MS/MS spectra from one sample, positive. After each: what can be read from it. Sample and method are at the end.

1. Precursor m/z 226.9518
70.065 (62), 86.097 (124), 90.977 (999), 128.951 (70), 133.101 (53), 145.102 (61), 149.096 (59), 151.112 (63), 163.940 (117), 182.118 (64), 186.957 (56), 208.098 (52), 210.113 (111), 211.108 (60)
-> Likely salt cluster ion: C3HO4F3Na3+. A better scan would help confirm this. Retention 2.2 min.

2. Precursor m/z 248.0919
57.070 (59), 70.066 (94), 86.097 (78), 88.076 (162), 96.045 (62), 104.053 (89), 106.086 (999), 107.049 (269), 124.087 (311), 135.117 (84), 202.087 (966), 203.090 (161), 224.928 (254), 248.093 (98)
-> Ion formula probably C13H14NO4+. Retention 2.2 min.

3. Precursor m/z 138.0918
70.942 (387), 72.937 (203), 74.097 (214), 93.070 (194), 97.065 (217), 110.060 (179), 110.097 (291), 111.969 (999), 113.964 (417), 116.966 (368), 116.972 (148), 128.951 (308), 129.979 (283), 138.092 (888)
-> Ion formula probably C8H12NO+. A better scan would help confirm this. Some main peaks are unassigned, so the spectrum may be mixed. Retention 2.2 min.

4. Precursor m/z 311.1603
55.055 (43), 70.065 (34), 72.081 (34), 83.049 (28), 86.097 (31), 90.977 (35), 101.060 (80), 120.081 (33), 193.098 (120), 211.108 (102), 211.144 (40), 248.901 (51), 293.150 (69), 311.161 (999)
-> Ion formula probably C15H23N2O5+. Retention 2.3 min.
Peak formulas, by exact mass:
- m/z 55.055 C4H7+
- m/z 70.065 C4H8N+
- m/z 72.081 C4H10N+
- m/z 83.049 C5H7O+
- m/z 86.097 C5H12N+
- m/z 101.060 C5H9O2+
- m/z 120.081 C8H10N+
- m/z 211.108 C10H15N2O3+
- m/z 211.144 C11H19N2O2+
- m/z 293.150 C15H21N2O4+ (H2O lost)
- m/z 311.161 C15H23N2O5+ precursor

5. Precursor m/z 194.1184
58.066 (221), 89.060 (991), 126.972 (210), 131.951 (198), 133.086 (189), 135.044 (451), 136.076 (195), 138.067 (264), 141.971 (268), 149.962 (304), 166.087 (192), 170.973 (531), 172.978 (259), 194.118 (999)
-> Ion formula probably C11H16NO2+. This spectrum alone may not be enough to confirm it. Retention 2.3 min.

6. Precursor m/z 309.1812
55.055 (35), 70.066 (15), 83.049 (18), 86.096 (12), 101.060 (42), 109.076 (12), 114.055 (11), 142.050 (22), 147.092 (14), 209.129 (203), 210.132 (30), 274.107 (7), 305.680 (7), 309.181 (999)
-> Likely formula C16H24N2O4 ([M+H]+, ion C16H25N2O4+). Likely class: Carboxylic acids and derivatives. A better scan would help confirm this. Retention 2.3 min.
Peak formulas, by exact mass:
- m/z 55.055 C4H7+
- m/z 70.066 C4H8N+
- m/z 83.049 C5H7O+
- m/z 86.096 C5H12N+
- m/z 101.060 C5H9O2+
- m/z 109.076 C6H9N2+
- m/z 114.055 C5H8NO2+
- m/z 142.050 C6H8NO3+
- m/z 147.092 C9H11N2+
- m/z 209.129 C11H17N2O2+
- m/z 309.181 C16H25N2O4+ precursor
Structure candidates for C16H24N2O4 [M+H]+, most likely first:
- CC(=O)NC(C(=O)NC(CO)Cc1ccc(O)cc1)C(C)C (in silico) (15%)
- not listed (85%)

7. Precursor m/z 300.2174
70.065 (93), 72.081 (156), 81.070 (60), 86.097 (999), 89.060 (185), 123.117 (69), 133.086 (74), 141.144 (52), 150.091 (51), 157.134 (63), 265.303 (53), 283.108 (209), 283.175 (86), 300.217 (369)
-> Likely formula C16H29NO4 ([M+H]+, ion C16H30NO4+). Retention 2.3 min.
Peak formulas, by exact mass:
- m/z 70.065 C4H8N+
- m/z 72.081 C4H10N+
- m/z 81.070 C6H9+
- m/z 86.097 C5H12N+
- m/z 123.117 C9H15+
- m/z 150.091 C9H12NO+
- m/z 300.217 C16H30NO4+ precursor
Structure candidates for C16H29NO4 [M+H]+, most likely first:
- CCN1C(C)(C)CC(OC(=O)CCCC(=O)O)CC1(C)C (in silico) (11%)
- CCN1C(C)(C)CC(OC(=O)CCC(=O)OC)CC1(C)C (4%)
- CN1C(C)(C)CC(OC(=O)CCCCC(=O)O)CC1(C)C (4%)
- not listed (81%)

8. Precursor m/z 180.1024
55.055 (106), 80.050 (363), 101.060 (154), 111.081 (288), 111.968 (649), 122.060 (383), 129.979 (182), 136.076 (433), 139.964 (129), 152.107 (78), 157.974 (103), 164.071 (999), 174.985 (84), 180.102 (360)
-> Likely formula C10H14NO2 ([M]+, ion C10H14NO2+). Retention 2.3 min.
Peak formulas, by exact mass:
- m/z 55.055 C4H7+
- m/z 80.050 C5H6N+
- m/z 101.060 C5H9O2+ (C5H5N lost)
- m/z 111.081 C7H11O+ (C3H3NO lost)
- m/z 122.060 C7H8NO+ (C3H6O lost)
- m/z 136.076 C8H10NO+ (C2H4O lost)
- m/z 152.107 C9H14NO+ (CO lost)
- m/z 164.071 C9H10NO2+ (CH4 lost)
- m/z 180.102 C10H14NO2+ precursor
Structure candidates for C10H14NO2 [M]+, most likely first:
- carboxybutylpyridinium, O=C(O)CCCC[n+]1ccccc1 (43%)
- not listed (57%)

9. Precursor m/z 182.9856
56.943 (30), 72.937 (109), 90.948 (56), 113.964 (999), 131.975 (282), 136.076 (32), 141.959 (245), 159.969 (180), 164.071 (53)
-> Likely inorganic or metal-containing ion. Retention 2.3 min.

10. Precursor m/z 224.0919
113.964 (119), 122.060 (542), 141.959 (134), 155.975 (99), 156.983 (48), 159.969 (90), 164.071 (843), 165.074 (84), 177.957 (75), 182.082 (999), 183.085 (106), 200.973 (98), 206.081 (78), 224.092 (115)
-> Likely formula C11H13NO4 ([M+H]+, ion C11H14NO4+). A better scan would help confirm this. Retention 2.3 min.
Peak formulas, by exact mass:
- m/z 122.060 C7H8NO+
- m/z 164.071 C9H10NO2+ (C2H4O2 lost)
- m/z 182.082 C9H12NO3+ (C2H2O lost)
- m/z 206.081 C11H12NO3+ (H2O lost)
- m/z 224.092 C11H14NO4+ precursor

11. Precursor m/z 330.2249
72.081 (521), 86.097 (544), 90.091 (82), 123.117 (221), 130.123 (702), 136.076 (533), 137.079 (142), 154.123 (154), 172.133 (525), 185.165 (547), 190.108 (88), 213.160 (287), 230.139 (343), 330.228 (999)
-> Low-mass fragments fit 130.123 C7H16NO+, 123.117 C9H15+, 90.091 C4H12NO+, 86.097 C5H12N+, 72.081 C4H10N+. Commonly read as 86.097 (leucine or isoleucine immonium), though other structures fit. Retention 2.4 min.

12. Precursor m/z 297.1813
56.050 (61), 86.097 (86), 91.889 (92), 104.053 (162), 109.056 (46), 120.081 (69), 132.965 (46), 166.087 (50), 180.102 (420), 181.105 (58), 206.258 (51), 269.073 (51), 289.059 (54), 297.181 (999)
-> Ion formula probably C15H25N2O4+. A better scan would help confirm this. Retention 2.4 min.
Peak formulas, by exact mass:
- m/z 56.050 C3H6N+
- m/z 86.097 C5H12N+
- m/z 120.081 C8H10N+
- m/z 166.087 C9H12NO2+
- m/z 180.102 C10H14NO2+
- m/z 297.181 C15H25N2O4+ precursor

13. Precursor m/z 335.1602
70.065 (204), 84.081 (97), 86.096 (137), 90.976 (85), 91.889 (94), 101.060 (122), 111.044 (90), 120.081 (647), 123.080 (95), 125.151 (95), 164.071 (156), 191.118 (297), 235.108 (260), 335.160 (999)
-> Ion formula probably C17H23N2O5+. Retention 2.4 min.
Peak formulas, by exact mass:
- m/z 70.065 C4H8N+
- m/z 84.081 C5H10N+
- m/z 86.096 C5H12N+
- m/z 101.060 C5H9O2+
- m/z 111.044 C6H7O2+
- m/z 120.081 C8H10N+
- m/z 123.080 C8H11O+
- m/z 164.071 C9H10NO2+
- m/z 191.118 C11H15N2O+
- m/z 235.108 C12H15N2O3+
- m/z 335.160 C17H23N2O5+ precursor

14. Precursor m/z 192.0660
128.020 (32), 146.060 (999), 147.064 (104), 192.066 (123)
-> Tentatively 5-hydroxyindole-3-acetic acid, O=C(O)Cc1c[nH]c2ccc(O)cc12 (C10H9NO3, [M+H]+). Likely class: Indoles and derivatives. Retention 2.4 min.
Peak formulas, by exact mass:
- m/z 146.060 C9H8NO+ (CH2O2 lost)
- m/z 192.066 C10H10NO3+ precursor
Structure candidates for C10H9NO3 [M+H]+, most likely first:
- 5-hydroxyindole-3-acetic acid, O=C(O)Cc1c[nH]c2ccc(O)cc12 (56%)
- (2-oxo-2,3-dihydro-1H-indol-3-yl)acetic acid, O=C(O)CC1C(O)=Nc2ccccc21 (7%)
- not listed (37%)

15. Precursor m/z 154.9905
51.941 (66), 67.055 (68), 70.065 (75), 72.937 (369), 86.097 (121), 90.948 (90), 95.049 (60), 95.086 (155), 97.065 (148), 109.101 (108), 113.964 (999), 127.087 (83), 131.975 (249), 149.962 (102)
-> Likely iron adduct ion: FeC4H7N2O+. Retention 2.4 min.

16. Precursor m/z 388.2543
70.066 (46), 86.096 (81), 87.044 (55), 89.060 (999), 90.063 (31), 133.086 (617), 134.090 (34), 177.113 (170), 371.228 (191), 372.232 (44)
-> Likely Octaethylene glycol, OCCOCCOCCOCCOCCOCCOCCOCCO (C16H34O9, [M+NH4]+). Likely class: Organooxygen compounds. Retention 2.4 min.
Peak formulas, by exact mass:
- m/z 87.044 C4H7O2+
- m/z 89.060 C4H9O2+ from *CCOCCO
- m/z 133.086 C6H13O3+ from *CCOCCOCCO
- m/z 177.113 C8H17O4+ from *CCOCCOCCOCCO
- m/z 371.228 C16H35O9+ (NH3 lost)
Structure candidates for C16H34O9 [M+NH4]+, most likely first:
- Octaethylene glycol, OCCOCCOCCOCCOCCOCCOCCOCCO (89%)
- not listed (11%)

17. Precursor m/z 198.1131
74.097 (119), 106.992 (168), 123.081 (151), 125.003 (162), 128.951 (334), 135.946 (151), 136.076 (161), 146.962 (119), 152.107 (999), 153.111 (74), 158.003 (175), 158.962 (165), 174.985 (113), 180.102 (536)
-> Likely formula C10H15NO3 ([M+H]+, ion C10H16NO3+). Retention 2.4 min.
Peak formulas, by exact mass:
- m/z 74.097 C4H12N+
- m/z 123.081 C8H11O+ (C2H5NO2 lost)
- m/z 136.076 C8H10NO+ (C2H6O2 lost)
- m/z 152.107 C9H14NO+ (CH2O2 lost)
- m/z 180.102 C10H14NO2+ (H2O lost)

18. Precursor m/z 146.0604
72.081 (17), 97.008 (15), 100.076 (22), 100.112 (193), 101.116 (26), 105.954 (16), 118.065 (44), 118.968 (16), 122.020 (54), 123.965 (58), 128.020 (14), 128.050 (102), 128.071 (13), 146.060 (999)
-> Ion formula C9H8NO+; adduct and structure open. A better scan would help confirm this. Retention 2.4 min.

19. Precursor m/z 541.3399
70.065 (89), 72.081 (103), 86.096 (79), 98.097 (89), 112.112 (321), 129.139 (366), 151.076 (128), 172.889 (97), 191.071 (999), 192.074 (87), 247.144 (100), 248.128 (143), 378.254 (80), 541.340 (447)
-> Likely formula C30H44N4O5 ([M+H]+, ion C30H45N4O5+). Retention 2.4 min.
Peak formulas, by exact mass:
- m/z 70.065 C4H8N+
- m/z 72.081 C4H10N+
- m/z 86.096 C5H12N+
- m/z 98.097 C6H12N+
- m/z 112.112 C7H14N+
- m/z 129.139 C7H17N2+
- m/z 151.076 C9H11O2+
- m/z 191.071 C11H11O3+
- m/z 247.144 C14H19N2O2+
- m/z 248.128 C14H18NO3+
- m/z 378.254 C24H32N3O+
- m/z 541.340 C30H45N4O5+ precursor

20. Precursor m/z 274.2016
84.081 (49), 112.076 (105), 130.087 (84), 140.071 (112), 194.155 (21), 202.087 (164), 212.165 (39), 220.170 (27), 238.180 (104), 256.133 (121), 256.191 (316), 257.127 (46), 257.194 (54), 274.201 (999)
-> Likely formula C14H27NO4 ([M+H]+, ion C14H28NO4+). A better scan would help confirm this. Retention 2.4 min.
Peak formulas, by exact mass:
- m/z 84.081 C5H10N+
- m/z 112.076 C6H10NO+
- m/z 130.087 C6H12NO2+
- m/z 140.071 C7H10NO2+
- m/z 194.155 C12H20NO+ (C2H8O3 lost)
- m/z 212.165 C12H22NO2+ (C2H6O2 lost)
- m/z 220.170 C14H22NO+ (3 H2O lost)
- m/z 238.180 C14H24NO2+ (2 H2O lost)
- m/z 256.191 C14H26NO3+ (H2O lost)
- m/z 274.201 C14H28NO4+ precursor

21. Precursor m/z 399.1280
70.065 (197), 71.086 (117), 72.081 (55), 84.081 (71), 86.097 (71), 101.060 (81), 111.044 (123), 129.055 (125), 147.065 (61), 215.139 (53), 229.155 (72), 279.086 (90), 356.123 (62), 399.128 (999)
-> Likely Riboflavin, Cc1cc2nc3c(=O)[nH]c(=O)nc-3n(CC(O)C(O)C(O)CO)c2cc1C (C17H20N4O6, [M+Na]+). A better scan would help confirm this. Retention 2.4 min.
Peak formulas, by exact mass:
- m/z 70.065 C4H8N+
- m/z 71.086 C5H11+
- m/z 72.081 C4H10N+
- m/z 84.081 C5H10N+
- m/z 86.097 C5H12N+
- m/z 101.060 C5H9O2+
- m/z 111.044 C6H7O2+
- m/z 129.055 C6H9O3+
- m/z 147.065 C6H11O4+
- m/z 279.086 C13H12N4NaO2+
- m/z 356.123 C16H19N3NaO5+ (HNCO lost)
- m/z 399.128 C17H20N4NaO6+ precursor
Structure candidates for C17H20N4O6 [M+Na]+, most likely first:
- Riboflavin, Cc1cc2nc3c(=O)[nH]c(=O)nc-3n(CC(O)C(O)C(O)CO)c2cc1C (71%)
- not listed (29%)

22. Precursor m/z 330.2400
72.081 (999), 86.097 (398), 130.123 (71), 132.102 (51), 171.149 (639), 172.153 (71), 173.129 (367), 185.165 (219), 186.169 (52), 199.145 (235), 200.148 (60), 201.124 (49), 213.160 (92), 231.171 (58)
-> Likely formula C16H31N3O4 ([M+H]+, ion C16H32N3O4+). Retention 2.4 min.
Peak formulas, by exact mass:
- m/z 72.081 C4H10N+
- m/z 86.097 C5H12N+
- m/z 130.123 C7H16NO+
- m/z 132.102 C6H14NO2+
- m/z 171.149 C9H19N2O+
- m/z 173.129 C8H17N2O2+
- m/z 185.165 C10H21N2O+
- m/z 199.145 C10H19N2O2+
- m/z 201.124 C9H17N2O3+
- m/z 213.160 C11H21N2O2+
- m/z 231.171 C11H23N2O3+ (C5H9NO lost)
Structure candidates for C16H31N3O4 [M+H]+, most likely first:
- Val-Val-Leu, CC(C)CC(NC(=O)C(NC(=O)C(N)C(C)C)C(C)C)C(=O)O (29%)
- Val-Val-Ile, CCC(C)C(NC(=O)C(NC(=O)C(N)C(C)C)C(C)C)C(=O)O (18%)
- not listed (53%)

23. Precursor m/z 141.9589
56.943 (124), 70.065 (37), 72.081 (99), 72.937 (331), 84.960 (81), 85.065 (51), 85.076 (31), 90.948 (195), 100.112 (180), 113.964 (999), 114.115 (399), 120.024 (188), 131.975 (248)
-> Likely inorganic or metal-containing ion. Retention 2.5 min.

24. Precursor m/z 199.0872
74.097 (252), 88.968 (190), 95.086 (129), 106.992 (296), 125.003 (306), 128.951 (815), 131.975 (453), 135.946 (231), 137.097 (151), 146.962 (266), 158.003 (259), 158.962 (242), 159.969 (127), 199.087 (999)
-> Low-mass fragments fit 137.097 C9H13O+, 95.086 C7H11+. Retention 2.5 min.

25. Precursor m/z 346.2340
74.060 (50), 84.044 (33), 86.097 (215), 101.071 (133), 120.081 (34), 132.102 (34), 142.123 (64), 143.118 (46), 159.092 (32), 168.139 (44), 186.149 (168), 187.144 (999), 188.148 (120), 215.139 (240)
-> [M+H]+ of C16H31N3O5; a weak lead is Thr-Leu-Ile, CCC(C)C(NC(=O)C(CC(C)C)NC(=O)C(N)C(C)O)C(=O)O or something close to it. Likely class: Polypeptides. Retention 2.5 min.
Peak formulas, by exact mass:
- m/z 74.060 C3H8NO+
- m/z 86.097 C5H12N+
- m/z 101.071 C4H9N2O+
- m/z 142.123 C8H16NO+
- m/z 143.118 C7H15N2O+
- m/z 168.139 C10H18NO+
- m/z 186.149 C10H20NO2+
- m/z 187.144 C9H19N2O2+
- m/z 215.139 C10H19N2O3+

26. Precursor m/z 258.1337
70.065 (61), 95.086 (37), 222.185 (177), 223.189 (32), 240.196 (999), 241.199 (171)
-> Ion formula C12H20NO5+; adduct and structure open. A better scan would help confirm this. Retention 2.5 min.

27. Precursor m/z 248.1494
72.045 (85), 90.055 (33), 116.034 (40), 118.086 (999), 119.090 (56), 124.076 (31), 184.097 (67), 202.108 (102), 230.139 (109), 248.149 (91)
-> Likely CCOC(=O)CCNC(=O)C(O)C(C)(C)CO (C11H21NO5, [M+H]+). Retention 2.5 min.
Peak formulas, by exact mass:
- m/z 72.045 C3H6NO+
- m/z 116.034 C4H6NO3+
- m/z 118.086 C5H12NO2+ from *NCCC(=O)OCC
- m/z 184.097 C9H14NO3+ (C2H8O2 lost)
- m/z 202.108 C9H16NO4+ (C2H6O lost)
- m/z 230.139 C11H20NO4+ (H2O lost)
- m/z 248.149 C11H22NO5+ precursor
Structure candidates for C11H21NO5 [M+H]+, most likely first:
- CCOC(=O)CCNC(=O)C(O)C(C)(C)CO (74%)
- not listed (26%)

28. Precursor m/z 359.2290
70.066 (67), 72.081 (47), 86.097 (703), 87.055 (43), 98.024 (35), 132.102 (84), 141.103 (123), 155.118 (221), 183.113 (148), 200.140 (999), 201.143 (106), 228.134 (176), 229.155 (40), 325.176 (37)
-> [M+H]+ of C16H30N4O5; a weak lead is Asn-Leu-Ile, CCC(C)C(NC(=O)C(CC(C)C)NC(=O)C(N)CC(N)=O)C(=O)O or something close to it. Likely class: Polypeptides. Retention 2.5 min.
Peak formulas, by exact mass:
- m/z 70.066 C4H8N+
- m/z 72.081 C4H10N+
- m/z 86.097 C5H12N+
- m/z 87.055 C3H7N2O+
- m/z 132.102 C6H14NO2+
- m/z 141.103 C7H13N2O+
- m/z 155.118 C8H15N2O+
- m/z 183.113 C9H15N2O2+
- m/z 200.140 C9H18N3O2+
- m/z 228.134 C10H18N3O3+

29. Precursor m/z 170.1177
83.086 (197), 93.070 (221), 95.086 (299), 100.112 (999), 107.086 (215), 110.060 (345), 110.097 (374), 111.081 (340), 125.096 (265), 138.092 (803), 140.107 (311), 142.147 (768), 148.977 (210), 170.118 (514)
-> Likely formula C9H15NO2 ([M+H]+, ion C9H16NO2+). Retention 2.5 min.
Peak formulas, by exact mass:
- m/z 83.086 C6H11+ (C3H5NO2 lost)
- m/z 93.070 C7H9+ (C2H7NO2 lost)
- m/z 95.086 C7H11+ (C2H5NO2 lost)
- m/z 100.112 C6H14N+ (C3H2O2 lost)
- m/z 107.086 C8H11+ (CH5NO2 lost)
- m/z 110.060 C6H8NO+ (C3H8O lost)
- m/z 110.097 C7H12N+ (C2H4O2 lost)
- m/z 111.081 C7H11O+ (C2H5NO lost)
- m/z 125.096 C8H13O+ (CH3NO lost)
- m/z 138.092 C8H12NO+ (CH4O lost)
- m/z 140.107 C8H14NO+ (CH2O lost)
- m/z 170.118 C9H16NO2+ precursor
